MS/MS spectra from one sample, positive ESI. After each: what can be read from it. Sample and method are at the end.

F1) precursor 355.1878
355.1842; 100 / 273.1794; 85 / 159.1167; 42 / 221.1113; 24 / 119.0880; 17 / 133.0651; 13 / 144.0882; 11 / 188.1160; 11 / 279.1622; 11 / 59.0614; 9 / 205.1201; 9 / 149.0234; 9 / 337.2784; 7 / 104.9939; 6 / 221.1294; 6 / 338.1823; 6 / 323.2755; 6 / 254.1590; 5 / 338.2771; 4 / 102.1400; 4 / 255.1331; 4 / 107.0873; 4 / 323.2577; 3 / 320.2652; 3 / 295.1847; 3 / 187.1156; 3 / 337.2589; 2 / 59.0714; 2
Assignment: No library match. Formula: undetermined. Small ions: 159.1167 C12H15+, 59.0614 C2H7N2+. Observed at 1.5 min.

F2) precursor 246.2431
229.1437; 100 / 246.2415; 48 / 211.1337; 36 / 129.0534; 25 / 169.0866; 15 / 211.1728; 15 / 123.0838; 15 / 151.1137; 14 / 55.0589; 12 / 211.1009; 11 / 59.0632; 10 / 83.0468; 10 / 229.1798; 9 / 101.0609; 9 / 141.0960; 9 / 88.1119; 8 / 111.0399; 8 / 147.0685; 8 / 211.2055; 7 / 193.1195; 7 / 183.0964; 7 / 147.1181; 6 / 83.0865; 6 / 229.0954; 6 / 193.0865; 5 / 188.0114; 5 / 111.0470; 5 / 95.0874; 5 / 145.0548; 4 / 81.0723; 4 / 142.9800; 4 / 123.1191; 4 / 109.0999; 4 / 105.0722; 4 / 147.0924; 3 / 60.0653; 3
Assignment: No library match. Formula: undetermined. Small ions: 88.1119 C5H14N+. Observed at 1.5 min.

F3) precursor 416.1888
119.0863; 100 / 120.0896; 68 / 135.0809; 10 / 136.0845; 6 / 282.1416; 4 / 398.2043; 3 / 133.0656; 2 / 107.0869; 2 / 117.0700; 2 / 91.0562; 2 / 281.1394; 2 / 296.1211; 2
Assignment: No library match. Formula: undetermined. Small ions: 135.0809 C9H11O+, 119.0863 C9H11+. Observed at 0.6 min.

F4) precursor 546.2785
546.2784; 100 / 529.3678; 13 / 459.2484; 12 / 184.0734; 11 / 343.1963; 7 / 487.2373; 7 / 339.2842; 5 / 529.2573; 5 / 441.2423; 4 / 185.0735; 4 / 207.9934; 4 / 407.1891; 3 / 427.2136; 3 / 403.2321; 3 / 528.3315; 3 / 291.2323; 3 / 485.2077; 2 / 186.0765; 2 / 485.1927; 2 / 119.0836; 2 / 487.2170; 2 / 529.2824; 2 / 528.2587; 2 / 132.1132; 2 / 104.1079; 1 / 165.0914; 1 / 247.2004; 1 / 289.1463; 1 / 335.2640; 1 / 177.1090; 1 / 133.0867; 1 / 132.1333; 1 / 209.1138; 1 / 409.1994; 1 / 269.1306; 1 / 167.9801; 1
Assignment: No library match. Formula: undetermined. Small ions: 133.0867 C6H13O3+, 132.1132 C5H14N3O+, 104.1079 C5H14NO+. Observed at 1.3 min.

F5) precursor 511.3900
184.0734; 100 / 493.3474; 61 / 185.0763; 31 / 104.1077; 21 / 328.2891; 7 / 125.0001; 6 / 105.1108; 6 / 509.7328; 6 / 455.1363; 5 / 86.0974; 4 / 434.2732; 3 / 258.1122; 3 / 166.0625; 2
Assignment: C25H56N2O6P+; most likely C25H52NO6P as [M+NH4]+. No structure assigned. Likely class: Glycerophospholipids. Confidence 0.75. Observed at 2.0 min.
Assigned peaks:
  184.0734 = C5H15NO4P+
  125.0001 = C2H6O4P+
  104.1077 = C5H14NO+

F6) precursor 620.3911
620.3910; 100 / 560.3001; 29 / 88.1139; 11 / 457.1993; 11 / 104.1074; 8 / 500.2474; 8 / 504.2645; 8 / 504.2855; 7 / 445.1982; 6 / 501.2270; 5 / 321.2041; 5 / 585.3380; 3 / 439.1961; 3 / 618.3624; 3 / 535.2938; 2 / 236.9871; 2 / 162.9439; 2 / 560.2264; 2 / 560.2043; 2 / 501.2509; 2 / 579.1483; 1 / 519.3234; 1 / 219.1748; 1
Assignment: Best ion formula, uncertain: C31H59NO9P+. This scan alone may not settle the call. Observed at 1.8 min.

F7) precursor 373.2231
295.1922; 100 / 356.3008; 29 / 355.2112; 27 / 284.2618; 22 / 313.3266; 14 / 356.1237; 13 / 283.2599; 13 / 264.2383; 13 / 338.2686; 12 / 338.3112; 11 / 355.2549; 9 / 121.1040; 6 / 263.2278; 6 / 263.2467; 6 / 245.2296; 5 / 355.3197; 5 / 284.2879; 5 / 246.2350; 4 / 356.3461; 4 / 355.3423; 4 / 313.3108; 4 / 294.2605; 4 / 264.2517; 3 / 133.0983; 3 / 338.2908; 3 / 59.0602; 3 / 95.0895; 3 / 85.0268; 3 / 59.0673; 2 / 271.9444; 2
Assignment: Best ion formula, uncertain: C19H33O7+. The call may need more than this one scan. Confidence 0.54. Observed at 2.2 min.
Assigned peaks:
  355.2112 = C19H31O6+ (loss of H2O)
  295.1922 = C17H27O4+ (loss of C2H6O3)

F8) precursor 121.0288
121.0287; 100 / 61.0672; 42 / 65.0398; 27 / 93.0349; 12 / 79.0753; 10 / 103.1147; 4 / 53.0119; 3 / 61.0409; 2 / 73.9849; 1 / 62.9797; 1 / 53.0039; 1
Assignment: Best ion formula, uncertain: C7H5O2+. This scan alone may not settle the call. Observed at 3.6 min.

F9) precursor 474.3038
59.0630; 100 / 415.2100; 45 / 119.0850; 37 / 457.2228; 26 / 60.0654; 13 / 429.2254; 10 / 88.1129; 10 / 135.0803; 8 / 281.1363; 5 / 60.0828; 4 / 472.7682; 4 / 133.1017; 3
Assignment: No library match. Formula: undetermined. Small ions: 119.0850 C9H11+, 88.1129 C5H14N+. Observed at 0.8 min.

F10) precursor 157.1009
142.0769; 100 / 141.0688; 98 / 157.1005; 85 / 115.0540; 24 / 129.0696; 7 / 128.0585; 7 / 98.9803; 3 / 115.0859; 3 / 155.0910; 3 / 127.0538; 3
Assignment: Ion formula C12H13+; adduct and structure open. This scan alone may not settle the call. Confidence 0.98. Observed at 1.5 min.
Assigned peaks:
  157.1005 = C12H13+ (precursor)
  142.0769 = C11H10+•
  129.0696 = C10H9+ (loss of C2H4)
  115.0540 = C9H7+ (loss of C3H6)

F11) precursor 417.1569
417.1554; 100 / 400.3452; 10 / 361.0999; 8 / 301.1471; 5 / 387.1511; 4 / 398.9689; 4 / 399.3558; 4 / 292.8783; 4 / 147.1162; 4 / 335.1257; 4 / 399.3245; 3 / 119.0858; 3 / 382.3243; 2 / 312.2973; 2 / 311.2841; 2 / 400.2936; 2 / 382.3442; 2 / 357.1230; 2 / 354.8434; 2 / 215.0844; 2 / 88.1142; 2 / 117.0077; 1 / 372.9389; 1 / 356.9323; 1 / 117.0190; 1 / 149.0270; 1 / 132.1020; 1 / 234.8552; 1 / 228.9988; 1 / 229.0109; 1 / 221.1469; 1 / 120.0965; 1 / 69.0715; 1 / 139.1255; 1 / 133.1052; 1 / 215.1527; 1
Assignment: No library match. Formula: undetermined. Small ions: 147.1162 C11H15+, 119.0858 C9H11+, 117.0190 C4H5O4+. Observed at 4.0 min.

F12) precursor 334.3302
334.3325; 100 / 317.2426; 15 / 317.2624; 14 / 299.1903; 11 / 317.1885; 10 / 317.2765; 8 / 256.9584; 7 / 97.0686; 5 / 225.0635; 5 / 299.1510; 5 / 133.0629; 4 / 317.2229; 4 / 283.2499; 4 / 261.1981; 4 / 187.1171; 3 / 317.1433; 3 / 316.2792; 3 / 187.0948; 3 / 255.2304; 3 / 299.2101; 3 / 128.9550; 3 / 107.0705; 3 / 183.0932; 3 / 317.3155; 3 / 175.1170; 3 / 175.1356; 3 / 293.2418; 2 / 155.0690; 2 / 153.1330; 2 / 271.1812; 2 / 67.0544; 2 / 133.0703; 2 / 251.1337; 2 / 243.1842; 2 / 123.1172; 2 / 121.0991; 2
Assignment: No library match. Formula: undetermined. Small ions: 123.1172 C9H15+, 107.0705 C4H11O3+, 67.0544 C5H7+. Observed at 2.4 min.

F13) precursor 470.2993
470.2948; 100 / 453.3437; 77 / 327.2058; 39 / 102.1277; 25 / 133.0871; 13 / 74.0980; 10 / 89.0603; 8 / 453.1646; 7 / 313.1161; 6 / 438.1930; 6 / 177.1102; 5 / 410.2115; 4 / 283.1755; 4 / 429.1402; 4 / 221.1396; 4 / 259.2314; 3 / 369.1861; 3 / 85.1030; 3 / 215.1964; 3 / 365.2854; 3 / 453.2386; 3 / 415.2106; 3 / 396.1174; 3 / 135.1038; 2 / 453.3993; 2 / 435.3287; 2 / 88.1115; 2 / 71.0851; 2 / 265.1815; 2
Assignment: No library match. Formula: undetermined. Small ions: 102.1277 C6H16N+, 89.0603 C4H9O2+. Observed at 0.9 min.

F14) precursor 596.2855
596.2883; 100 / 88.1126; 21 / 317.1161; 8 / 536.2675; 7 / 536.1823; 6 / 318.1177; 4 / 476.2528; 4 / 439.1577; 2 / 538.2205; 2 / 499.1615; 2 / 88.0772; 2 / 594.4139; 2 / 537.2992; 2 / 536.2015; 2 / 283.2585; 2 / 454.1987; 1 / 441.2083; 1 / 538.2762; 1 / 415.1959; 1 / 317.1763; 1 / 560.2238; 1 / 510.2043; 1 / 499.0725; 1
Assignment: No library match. Formula: undetermined. Losses from the precursor: C2H4O2 to 536.2675. Small ions: 88.1126 C5H14N+. Observed at 2.2 min.

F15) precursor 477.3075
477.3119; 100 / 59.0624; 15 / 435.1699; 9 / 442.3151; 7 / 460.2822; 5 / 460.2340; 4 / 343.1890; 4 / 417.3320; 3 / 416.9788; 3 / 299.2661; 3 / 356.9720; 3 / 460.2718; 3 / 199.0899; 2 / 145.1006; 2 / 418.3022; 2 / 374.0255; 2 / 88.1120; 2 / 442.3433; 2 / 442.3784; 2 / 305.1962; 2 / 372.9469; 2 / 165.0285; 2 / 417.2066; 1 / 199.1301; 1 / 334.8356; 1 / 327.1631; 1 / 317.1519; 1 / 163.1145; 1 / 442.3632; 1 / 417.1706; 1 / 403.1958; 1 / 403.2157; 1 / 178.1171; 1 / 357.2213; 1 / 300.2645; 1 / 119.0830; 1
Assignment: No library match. Formula: undetermined. Losses from the precursor: NH3 to 460.2822. Small ions: 145.1006 C11H13+, 88.1120 C5H14N+. Observed at 2.9 min.

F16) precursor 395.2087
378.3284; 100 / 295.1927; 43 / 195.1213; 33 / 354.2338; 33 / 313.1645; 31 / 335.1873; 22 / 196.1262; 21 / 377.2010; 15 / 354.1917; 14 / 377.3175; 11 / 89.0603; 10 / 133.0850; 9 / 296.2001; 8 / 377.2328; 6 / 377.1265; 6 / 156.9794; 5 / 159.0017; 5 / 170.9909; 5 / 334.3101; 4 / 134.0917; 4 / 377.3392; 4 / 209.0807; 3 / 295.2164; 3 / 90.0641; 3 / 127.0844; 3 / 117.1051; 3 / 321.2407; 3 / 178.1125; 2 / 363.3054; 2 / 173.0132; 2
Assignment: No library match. Formula: undetermined. Losses from the precursor: C2H4O2 to 335.1873. Small ions: 89.0603 C4H9O2+. Observed at 2.3 min.

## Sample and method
Sample origin: Mus musculus
Sample: material: sciatic nerve; strain: C57BL/6; treatment: high-fat diet, diet reversed to control; time: 24 weeks of age
Data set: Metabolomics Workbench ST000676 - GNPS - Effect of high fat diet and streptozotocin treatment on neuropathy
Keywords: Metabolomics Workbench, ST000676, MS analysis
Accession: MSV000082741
